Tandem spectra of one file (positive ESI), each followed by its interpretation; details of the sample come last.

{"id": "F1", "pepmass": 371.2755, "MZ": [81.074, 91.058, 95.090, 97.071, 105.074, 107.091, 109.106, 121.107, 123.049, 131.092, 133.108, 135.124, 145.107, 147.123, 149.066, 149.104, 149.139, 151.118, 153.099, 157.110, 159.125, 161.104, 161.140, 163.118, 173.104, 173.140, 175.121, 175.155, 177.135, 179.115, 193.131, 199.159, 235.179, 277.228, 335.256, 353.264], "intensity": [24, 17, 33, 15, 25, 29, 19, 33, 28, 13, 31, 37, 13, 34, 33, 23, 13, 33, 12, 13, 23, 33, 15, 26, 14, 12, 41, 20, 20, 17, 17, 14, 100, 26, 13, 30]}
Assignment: Losses from the precursor: 2 H2O to 335.256. By mass alone: 149.139 C5H17N4O+. RT 6.4 min.

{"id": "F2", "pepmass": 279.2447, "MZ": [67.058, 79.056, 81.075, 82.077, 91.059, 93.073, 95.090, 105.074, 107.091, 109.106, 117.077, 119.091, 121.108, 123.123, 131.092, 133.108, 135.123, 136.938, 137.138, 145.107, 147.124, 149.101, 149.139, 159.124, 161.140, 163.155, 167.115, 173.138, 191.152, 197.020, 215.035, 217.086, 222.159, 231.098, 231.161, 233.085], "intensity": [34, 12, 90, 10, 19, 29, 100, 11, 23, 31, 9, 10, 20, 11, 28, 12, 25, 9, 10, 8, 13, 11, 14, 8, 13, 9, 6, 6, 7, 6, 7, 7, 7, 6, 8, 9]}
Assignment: By mass alone: 79.056 C6H7+. RT 6.5 min.

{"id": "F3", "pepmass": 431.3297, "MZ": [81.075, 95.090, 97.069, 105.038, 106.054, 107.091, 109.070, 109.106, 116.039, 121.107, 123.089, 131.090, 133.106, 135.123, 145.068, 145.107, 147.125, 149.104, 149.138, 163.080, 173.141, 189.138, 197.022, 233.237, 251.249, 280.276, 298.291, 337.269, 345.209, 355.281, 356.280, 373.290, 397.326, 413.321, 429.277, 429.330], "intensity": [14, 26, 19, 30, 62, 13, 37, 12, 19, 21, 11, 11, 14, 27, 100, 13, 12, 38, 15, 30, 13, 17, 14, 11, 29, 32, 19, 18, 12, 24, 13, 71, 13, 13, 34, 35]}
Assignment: Losses from the precursor: H2O to 413.321. By mass alone: 147.125 C5H15N4O+. RT 6.5 min.

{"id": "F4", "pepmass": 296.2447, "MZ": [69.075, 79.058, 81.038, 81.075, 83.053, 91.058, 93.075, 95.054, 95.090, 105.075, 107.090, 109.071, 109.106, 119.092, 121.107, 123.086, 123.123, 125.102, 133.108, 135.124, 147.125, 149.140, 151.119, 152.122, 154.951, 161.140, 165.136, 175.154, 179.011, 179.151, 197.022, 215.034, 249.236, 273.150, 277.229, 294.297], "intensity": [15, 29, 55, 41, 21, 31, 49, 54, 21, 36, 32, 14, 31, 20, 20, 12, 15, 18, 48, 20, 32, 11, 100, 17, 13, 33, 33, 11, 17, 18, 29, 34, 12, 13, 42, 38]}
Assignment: By mass alone: 161.140 C6H17N4O+, 149.140 C5H17N4O+, 147.125 C5H15N4O+. RT 6.8 min.

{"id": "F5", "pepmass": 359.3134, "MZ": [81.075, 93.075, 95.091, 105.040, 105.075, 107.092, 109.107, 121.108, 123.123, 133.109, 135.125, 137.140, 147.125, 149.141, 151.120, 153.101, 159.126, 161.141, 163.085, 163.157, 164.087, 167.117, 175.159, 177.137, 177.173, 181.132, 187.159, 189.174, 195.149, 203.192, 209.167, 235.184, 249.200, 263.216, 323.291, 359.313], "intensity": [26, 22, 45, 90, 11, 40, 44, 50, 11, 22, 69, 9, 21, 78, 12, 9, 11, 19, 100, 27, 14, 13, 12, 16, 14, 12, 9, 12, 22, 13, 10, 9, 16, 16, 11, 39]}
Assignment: By mass alone: 163.157 C6H19N4O+, 161.141 C6H17N4O+, 149.141 C5H17N4O+, 147.125 C5H15N4O+. RT 6.9 min.

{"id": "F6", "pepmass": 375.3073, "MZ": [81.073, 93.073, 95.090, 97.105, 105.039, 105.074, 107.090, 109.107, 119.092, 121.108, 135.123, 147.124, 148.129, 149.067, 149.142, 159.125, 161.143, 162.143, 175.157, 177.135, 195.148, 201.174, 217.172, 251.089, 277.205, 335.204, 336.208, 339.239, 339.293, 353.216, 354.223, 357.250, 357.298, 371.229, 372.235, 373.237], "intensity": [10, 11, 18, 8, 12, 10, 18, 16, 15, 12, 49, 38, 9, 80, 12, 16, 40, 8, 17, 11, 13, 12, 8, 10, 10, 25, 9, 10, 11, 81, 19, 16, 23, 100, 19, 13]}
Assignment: Losses from the precursor: H2O to 357.298. By mass alone: 161.143 C6H17N4O+, 149.142 C5H17N4O+. RT 7.1 min.

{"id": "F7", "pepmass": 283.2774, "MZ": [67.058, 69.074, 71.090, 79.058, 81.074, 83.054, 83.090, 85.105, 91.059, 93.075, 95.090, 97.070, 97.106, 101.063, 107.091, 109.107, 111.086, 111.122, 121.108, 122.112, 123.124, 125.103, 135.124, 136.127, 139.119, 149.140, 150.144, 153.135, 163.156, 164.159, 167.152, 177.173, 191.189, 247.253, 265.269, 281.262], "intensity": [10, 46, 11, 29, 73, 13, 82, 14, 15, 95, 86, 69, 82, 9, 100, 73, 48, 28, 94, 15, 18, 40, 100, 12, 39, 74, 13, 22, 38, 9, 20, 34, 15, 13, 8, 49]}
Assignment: Not annotated. RT 7.2 min.

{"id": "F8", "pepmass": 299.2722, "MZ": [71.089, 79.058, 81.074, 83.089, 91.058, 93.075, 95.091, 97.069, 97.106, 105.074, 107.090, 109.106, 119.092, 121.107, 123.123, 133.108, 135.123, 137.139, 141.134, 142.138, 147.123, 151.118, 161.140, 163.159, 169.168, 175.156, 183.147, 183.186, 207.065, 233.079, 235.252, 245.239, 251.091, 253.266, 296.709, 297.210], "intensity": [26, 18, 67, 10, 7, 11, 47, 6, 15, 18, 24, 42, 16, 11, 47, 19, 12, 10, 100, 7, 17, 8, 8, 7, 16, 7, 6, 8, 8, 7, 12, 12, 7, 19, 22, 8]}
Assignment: Losses from the precursor: CH2O2 to 253.266. RT 7.3 min.

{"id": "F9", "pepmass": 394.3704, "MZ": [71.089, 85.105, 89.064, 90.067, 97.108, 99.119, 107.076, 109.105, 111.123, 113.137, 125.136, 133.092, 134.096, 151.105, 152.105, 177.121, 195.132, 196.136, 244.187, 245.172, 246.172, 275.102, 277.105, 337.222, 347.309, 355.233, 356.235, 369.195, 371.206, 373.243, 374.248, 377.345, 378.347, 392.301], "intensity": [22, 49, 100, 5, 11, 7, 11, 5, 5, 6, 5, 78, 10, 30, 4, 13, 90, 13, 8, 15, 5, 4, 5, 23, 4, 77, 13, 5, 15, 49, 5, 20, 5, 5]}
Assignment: Losses from the precursor: NH3 to 377.345. By mass alone: 99.119 C7H15+. RT 7.3 min.

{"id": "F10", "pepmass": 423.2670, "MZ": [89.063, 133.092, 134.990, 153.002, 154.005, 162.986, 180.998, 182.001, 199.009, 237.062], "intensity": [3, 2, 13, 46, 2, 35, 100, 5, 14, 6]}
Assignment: Ranked ion formulas (unconfirmed): C23H39N2O3S+ (score 0.13, explains 86%). RT 7.5 min.

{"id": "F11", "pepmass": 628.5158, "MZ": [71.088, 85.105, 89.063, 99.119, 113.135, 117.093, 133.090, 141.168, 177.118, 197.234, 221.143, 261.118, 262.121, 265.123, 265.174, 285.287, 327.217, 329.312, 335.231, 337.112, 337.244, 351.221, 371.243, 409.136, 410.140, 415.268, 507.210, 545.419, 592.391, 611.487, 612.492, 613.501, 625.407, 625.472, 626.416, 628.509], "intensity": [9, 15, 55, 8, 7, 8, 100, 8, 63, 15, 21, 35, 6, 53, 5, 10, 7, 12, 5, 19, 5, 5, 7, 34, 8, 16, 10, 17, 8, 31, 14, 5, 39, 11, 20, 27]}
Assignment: By mass alone: 113.135 C8H17+, 99.119 C7H15+, 71.088 C5H11+. RT 7.8 min.

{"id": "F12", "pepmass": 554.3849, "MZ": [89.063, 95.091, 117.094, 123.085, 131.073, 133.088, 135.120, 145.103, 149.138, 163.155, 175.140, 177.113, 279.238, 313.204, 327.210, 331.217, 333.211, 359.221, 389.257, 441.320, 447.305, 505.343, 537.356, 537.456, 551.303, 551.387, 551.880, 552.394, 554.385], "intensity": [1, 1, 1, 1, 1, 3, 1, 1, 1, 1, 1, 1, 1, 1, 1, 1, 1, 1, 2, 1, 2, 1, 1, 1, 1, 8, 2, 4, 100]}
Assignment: By mass alone: 135.120 C10H15+, 117.094 C6H13O2+. RT 7.9 min.

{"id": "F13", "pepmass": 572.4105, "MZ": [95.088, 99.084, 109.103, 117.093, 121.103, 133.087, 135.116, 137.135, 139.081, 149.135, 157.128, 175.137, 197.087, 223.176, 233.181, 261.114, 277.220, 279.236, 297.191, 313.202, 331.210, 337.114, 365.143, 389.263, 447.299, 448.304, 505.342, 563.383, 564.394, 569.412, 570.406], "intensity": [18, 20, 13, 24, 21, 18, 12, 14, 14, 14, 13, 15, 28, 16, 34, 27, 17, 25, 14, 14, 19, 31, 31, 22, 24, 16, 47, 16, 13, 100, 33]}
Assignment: By mass alone: 149.135 C11H17+, 137.135 C10H17+, 109.103 C8H13+, 95.088 C7H11+. RT 8.2 min.

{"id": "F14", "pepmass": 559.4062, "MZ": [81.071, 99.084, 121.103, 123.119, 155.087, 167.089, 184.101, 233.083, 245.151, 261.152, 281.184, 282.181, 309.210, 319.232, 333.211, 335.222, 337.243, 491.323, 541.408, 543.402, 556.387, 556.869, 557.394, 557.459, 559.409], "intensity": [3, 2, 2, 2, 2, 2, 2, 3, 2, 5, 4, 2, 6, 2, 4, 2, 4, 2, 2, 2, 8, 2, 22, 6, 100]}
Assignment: By mass alone: 123.119 C9H15+, 81.071 C6H9+. RT 8.2 min.

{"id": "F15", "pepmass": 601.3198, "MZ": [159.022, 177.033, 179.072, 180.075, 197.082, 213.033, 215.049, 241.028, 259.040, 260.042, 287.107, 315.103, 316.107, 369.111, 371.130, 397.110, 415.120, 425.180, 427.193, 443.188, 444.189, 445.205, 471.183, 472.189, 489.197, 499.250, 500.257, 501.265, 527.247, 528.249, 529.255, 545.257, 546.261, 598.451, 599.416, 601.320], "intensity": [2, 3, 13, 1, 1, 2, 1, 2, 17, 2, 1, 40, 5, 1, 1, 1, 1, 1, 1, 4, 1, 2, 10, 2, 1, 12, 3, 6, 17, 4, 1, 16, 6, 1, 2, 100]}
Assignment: C28H51NaO10P+; most likely C28H51O10P as [M+Na]+. No structure assigned. A better scan would help confirm this. Confidence 0.70. RT 8.2 min.
Peak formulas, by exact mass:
  179.072 = C10H11O3+
  471.183 = C20H33NaO9P+ (loss of C8H18O)
  527.247 = C24H41NaO9P+ (loss of C4H10O)
  545.257 = C24H43NaO10P+ (loss of C4H8)
  601.320 = precursor

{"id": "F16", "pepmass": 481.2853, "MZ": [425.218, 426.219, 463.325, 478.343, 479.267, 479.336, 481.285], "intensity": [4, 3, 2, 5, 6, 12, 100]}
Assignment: Ion formula probably C32H37N2O2+. A better scan would help confirm this. RT 8.2 min.

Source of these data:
Source: Homo sapiens
Mass spectrometer: impact
Method: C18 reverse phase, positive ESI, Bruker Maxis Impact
Clinical group: type 1 diabetes
Extract: methanol-water (1:1)
Material: feces
Title: SEED Grants - - Fecal
